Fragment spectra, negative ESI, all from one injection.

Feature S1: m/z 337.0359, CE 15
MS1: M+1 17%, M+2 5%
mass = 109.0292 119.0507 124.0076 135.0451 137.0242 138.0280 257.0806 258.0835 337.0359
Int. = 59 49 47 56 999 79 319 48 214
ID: Likely formula C15H14O7S ([M-H]-, ion C15H13O7S-). Confidence 0.83. Retention 3.8 min.
Peak assignments: 109.0292 C6H5O2-; 119.0507 C8H7O-; 135.0451 C8H7O2-; 137.0242 C7H5O3-; 257.0806 C15H13O4- (SO3 lost); 337.0359 precursor

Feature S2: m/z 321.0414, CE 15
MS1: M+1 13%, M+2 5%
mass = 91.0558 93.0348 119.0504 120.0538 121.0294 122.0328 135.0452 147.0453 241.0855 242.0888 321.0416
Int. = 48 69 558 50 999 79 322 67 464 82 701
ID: [M-H]- of C15H14O6S; a weak lead is O=S(=O)(O)Oc1ccc(C2COc3cc(O)ccc3C2)cc1 or something close to it. Confidence 0.51. Retention 4.9 min.
Peak assignments: 91.0558 C7H7-; 93.0348 C6H5O-; 119.0504 C8H7O-; 121.0294 C7H5O2-; 135.0452 C8H7O2- (C7H6O4S lost); 147.0453 C9H7O2- (C6H6O4S lost); 241.0855 C15H13O3- (SO3 lost); 321.0416 precursor
Candidates for C15H14O6S [M-H]-, with the chance of each: O=S(=O)(O)Oc1ccc(C2COc3cc(O)ccc3C2)cc1 (0.13); O=S(=O)(O)Oc1ccc2c(c1)OC(c1ccc(O)cc1)CC2 (in silico) (0.05); O=S(=O)(O)Oc1ccc(C2CCc3ccc(O)cc3O2)cc1 (in silico) (0.04); other (0.78)

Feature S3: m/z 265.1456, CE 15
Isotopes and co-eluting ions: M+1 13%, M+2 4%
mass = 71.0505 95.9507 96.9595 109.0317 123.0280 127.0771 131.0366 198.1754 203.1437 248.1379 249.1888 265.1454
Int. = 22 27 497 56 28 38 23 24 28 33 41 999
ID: Likely formula C12H26O4S ([M-H]-, ion C12H25O4S-). A better scan would help confirm this. Confidence 0.88. Retention 7.9 min.
Peak assignments: 71.0505 C4H7O- (C8H18O3S lost); 96.9595 HO4S- (C12H24 lost); 109.0317 C3H9O2S- (C9H16O2 lost); 123.0280 C7H7S- (C5H18O4 lost); 127.0771 C7H11O2- (C5H14O2S lost); 265.1454 precursor
Candidates for C12H26O4S [M-H]-, with the chance of each: Dodecyl sulfate, CCCCCCCCCCCCOS(=O)(=O)O (0.21); 10-methylundecyl hydrogen sulfate, CC(C)CCCCCCCCCOS(=O)(=O)O (0.05); dodecan-5-yl hydrogen sulfate, CCCCCCCC(CCCC)OS(=O)(=O)O (0.05); 2-butyloctyl hydrogen sulfate, CCCCCCC(CCCC)COS(=O)(=O)O (0.05); 7-methylundecyl hydrogen sulfate, CCCCC(C)CCCCCCOS(=O)(=O)O (0.04); other (0.60)

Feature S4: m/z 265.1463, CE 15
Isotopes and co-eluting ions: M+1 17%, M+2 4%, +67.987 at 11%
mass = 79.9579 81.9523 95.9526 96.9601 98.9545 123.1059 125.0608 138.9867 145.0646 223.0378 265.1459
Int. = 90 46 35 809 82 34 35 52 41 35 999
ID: Tentative composition C15H21O4-. A better scan would help confirm this. Retention 7.6 min.

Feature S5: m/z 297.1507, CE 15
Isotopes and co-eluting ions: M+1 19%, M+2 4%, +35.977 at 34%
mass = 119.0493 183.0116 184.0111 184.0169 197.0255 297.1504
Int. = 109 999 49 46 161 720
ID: Likely formula C16H26O3S ([M-H]-, ion C16H25O3S-). Class: Benzene and substituted derivatives. A better scan would help confirm this. Confidence 0.92. Retention 7.9 min.
Peak assignments: 119.0493 C8H7O- (C8H18O2S lost); 183.0116 C8H7O3S- (C8H18 lost); 297.1504 precursor
Candidates for C16H26O3S [M-H]-, with the chance of each: 4-decan-5-ylbenzenesulfonic acid, CCCCCC(CCCC)c1ccc(S(=O)(=O)O)cc1 (0.12); 4-decan-3-ylbenzenesulfonic acid, CCCCCCCC(CC)c1ccc(S(=O)(=O)O)cc1 (0.04); C10-LAS, CCCCCCC(CCC)c1ccc(S(=O)(=O)O)cc1 (0.03); other (0.81)

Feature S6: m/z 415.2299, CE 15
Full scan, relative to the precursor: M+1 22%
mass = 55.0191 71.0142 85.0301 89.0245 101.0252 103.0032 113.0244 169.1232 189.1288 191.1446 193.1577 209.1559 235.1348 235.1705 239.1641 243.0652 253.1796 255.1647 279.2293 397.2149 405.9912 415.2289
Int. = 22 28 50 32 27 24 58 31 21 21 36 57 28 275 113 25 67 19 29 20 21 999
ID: Neutral losses: C6H10O5 to 253.1796. No formula scored well. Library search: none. Retention 6.6 min.

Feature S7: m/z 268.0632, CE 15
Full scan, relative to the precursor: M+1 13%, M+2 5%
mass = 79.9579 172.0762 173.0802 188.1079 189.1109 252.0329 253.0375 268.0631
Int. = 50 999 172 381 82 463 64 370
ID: Likely formula C12H15NO4S ([M-H]-, ion C12H14NO4S-). Confidence 0.86. Retention 3.7 min.
Peak assignments: 172.0762 C11H10NO- (CH4O3S lost); 188.1079 C12H14NO- (SO3 lost); 252.0329 C11H10NO4S- (CH4 lost); 268.0631 precursor

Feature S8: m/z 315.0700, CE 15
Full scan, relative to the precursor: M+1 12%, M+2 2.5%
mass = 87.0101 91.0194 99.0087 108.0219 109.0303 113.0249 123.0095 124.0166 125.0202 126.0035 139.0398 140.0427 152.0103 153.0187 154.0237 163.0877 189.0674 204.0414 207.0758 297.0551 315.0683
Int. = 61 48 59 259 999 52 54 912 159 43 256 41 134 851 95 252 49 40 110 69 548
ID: Neutral losses: C6H10O5 to 153.0187, C6H8O6 to 139.0398. No formula scored well. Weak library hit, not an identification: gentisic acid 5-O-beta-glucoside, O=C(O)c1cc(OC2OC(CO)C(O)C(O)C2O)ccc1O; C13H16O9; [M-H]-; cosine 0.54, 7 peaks. Retention 1.9 min.

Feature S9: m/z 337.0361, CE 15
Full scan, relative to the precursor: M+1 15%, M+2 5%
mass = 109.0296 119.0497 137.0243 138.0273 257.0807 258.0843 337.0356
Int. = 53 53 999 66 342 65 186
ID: Likely formula C15H14O7S ([M-H]-, ion C15H13O7S-). Confidence 0.83. Retention 3.7 min.
Peak assignments: 109.0296 C6H5O2-; 119.0497 C8H7O-; 137.0243 C7H5O3-; 257.0807 C15H13O4- (SO3 lost); 337.0356 precursor

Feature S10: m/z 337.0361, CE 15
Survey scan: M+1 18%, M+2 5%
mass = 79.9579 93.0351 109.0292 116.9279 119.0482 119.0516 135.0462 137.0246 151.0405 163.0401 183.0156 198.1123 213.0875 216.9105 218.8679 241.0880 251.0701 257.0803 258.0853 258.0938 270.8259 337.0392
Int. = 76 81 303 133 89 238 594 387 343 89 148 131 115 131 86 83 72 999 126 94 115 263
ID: Likely formula C15H14O7S ([M-H]-, ion C15H13O7S-). A better scan would help confirm this. Confidence 0.89. Retention 5.2 min.
Peak assignments: 93.0351 C6H5O-; 109.0292 C6H5O2-; 119.0516 C8H7O-; 135.0462 C8H7O2-; 137.0246 C7H5O3-; 151.0405 C8H7O3- (C7H6O4S lost); 163.0401 C9H7O3- (C6H6O4S lost); 241.0880 C15H13O3- (O4S lost); 257.0803 C15H13O4- (SO3 lost); 337.0392 precursor

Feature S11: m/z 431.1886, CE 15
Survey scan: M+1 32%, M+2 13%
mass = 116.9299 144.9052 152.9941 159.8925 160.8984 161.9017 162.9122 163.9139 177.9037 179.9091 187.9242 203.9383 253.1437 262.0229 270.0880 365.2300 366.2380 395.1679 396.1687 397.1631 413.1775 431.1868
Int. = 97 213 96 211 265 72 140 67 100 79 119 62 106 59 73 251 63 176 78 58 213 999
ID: Neutral losses: H2O to 413.1775, 2 H2O to 395.1679. No formula scored well. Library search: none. Retention 9.7 min.

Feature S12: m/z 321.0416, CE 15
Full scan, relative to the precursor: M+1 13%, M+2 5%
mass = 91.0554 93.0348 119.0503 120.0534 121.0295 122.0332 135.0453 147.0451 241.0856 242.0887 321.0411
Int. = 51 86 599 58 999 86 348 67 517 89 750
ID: [M-H]- of C15H14O6S; a weak lead is O=S(=O)(O)Oc1ccc(C2COc3cc(O)ccc3C2)cc1 or something close to it. Confidence 0.52. Retention 4.8 min.
Peak assignments: 91.0554 C7H7-; 93.0348 C6H5O-; 119.0503 C8H7O-; 121.0295 C7H5O2-; 135.0453 C8H7O2- (C7H6O4S lost); 147.0451 C9H7O2- (C6H6O4S lost); 241.0856 C15H13O3- (SO3 lost); 321.0411 precursor
Candidates for C15H14O6S [M-H]-, with the chance of each: O=S(=O)(O)Oc1ccc(C2COc3cc(O)ccc3C2)cc1 (0.29); O=S(=O)(O)Oc1ccc(C2CCc3ccc(O)cc3O2)cc1 (in silico) (0.03); other (0.68)

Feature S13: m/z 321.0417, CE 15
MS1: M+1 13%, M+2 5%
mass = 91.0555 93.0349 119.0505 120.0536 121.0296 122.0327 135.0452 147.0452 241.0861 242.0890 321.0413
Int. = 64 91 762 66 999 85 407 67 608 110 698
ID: [M-H]- of C15H14O6S; a weak lead is O=S(=O)(O)Oc1ccc(C2COc3cc(O)ccc3C2)cc1 or something close to it. Confidence 0.51. Retention 4.5 min.
Peak assignments: 91.0555 C7H7-; 93.0349 C6H5O-; 119.0505 C8H7O-; 121.0296 C7H5O2-; 135.0452 C8H7O2- (C7H6O4S lost); 147.0452 C9H7O2- (C6H6O4S lost); 241.0861 C15H13O3- (SO3 lost); 321.0413 precursor
Candidates for C15H14O6S [M-H]-, with the chance of each: O=S(=O)(O)Oc1ccc(C2COc3cc(O)ccc3C2)cc1 (0.13); O=S(=O)(O)Oc1ccc2c(c1)OC(c1ccc(O)cc1)CC2 (in silico) (0.05); O=S(=O)(O)Oc1ccc(C2CCc3ccc(O)cc3O2)cc1 (in silico) (0.04); other (0.78)

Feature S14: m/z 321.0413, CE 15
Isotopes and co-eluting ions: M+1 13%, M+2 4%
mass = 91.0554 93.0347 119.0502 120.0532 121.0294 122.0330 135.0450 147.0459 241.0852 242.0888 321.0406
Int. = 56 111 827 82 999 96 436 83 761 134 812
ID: Neutral losses: SO3 to 241.0852. Candidate ion formulas, none certain: C10H15N2O6P2- (96% of fragment height); C10H13N2O8S- (88% of fragment height). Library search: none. Retention 4.4 min.

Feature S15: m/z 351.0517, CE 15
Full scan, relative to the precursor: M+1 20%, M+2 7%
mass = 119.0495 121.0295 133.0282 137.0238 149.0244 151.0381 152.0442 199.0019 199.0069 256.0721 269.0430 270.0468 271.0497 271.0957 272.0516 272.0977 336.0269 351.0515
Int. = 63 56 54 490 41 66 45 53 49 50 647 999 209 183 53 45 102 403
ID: Tentative composition C19H11O7-. Retention 5.2 min.

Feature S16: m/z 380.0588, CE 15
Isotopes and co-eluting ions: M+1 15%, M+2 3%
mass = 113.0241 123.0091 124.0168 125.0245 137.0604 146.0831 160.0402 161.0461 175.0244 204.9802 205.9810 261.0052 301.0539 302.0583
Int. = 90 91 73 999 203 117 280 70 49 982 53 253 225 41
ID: Tentative composition C16H14NO10-. A better scan would help confirm this. Confidence 0.64. Retention 1.9 min.
Peak assignments: 113.0241 C5H5O3-; 125.0245 C6H5O3-; 137.0604 C8H9O2-; 160.0402 C9H6NO2-; 175.0244 C6H7O6-

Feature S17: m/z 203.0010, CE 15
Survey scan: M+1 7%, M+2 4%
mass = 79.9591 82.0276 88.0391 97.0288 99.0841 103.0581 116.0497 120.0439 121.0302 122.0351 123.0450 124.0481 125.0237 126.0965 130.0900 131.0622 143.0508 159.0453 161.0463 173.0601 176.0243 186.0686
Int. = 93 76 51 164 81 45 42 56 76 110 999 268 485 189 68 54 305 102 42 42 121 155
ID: Likely formula C7H8O5S ([M-H]-, ion C7H7O5S-). Class: Organic sulfuric acids and derivatives. A better scan would help confirm this. Confidence 0.93. Retention 2.8 min.
Peak assignments: 97.0288 C5H5O2- (C2H2O3S lost); 121.0302 C7H5O2- (H2O3S lost); 123.0450 C7H7O2- (SO3 lost); 125.0237 C6H5O3- (CH2O2S lost)
Candidates for C7H8O5S [M-H]-, with the chance of each: 2-Methoxyphenol sulfate, COc1ccccc1OS(=O)(=O)O (0.23); 3-Methoxyphenol sulfate, COc1cccc(OS(=O)(=O)O)c1 (0.07); other (0.70)

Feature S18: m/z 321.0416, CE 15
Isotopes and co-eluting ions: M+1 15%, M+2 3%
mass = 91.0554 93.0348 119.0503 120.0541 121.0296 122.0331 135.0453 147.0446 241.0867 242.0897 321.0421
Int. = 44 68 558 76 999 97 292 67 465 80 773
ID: [M-H]- of C15H14O6S; a weak lead is O=S(=O)(O)Oc1ccc(C2COc3cc(O)ccc3C2)cc1 or something close to it. Confidence 0.51. Retention 5.0 min.
Peak assignments: 91.0554 C7H7-; 93.0348 C6H5O-; 119.0503 C8H7O-; 121.0296 C7H5O2-; 135.0453 C8H7O2- (C7H6O4S lost); 147.0446 C9H7O2- (C6H6O4S lost); 241.0867 C15H13O3- (SO3 lost); 321.0421 precursor
Candidates for C15H14O6S [M-H]-, with the chance of each: O=S(=O)(O)Oc1ccc(C2COc3cc(O)ccc3C2)cc1 (0.13); O=S(=O)(O)Oc1ccc2c(c1)OC(c1ccc(O)cc1)CC2 (in silico) (0.05); O=S(=O)(O)Oc1ccc(C2CCc3ccc(O)cc3O2)cc1 (in silico) (0.04); other (0.78)

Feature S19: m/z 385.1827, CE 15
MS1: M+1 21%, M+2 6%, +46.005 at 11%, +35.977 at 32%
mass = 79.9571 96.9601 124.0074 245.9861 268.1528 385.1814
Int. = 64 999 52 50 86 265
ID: Candidate ion formulas, none certain: C18H29N2O5S- (72% of fragment height). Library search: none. Retention 4.2 min.

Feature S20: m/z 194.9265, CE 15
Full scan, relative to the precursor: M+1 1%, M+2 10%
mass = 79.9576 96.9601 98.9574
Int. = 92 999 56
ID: Reads as inorganic or metal-containing ion. Confidence 0.80. Retention 1.3 min.

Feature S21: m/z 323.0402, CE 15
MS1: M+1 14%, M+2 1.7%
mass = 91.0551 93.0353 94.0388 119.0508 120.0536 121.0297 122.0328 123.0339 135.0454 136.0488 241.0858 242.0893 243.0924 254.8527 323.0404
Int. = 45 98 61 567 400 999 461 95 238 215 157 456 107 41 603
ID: Likely formula C15H14O6S ([M-H]-, ion C15H13O6S-). What was isolated is the M+2 isotope of that ion. Confidence 0.79. Retention 4.8 min.

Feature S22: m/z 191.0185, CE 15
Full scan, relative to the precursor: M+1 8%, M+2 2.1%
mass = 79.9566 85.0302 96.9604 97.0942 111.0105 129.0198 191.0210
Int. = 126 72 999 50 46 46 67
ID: Composition C6H7O7-; not identified further. A better scan would help confirm this. Some main peaks are unassigned, so the spectrum may be mixed. Retention 1.2 min.

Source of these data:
Acquired on: Waters SYNAPT G2-S
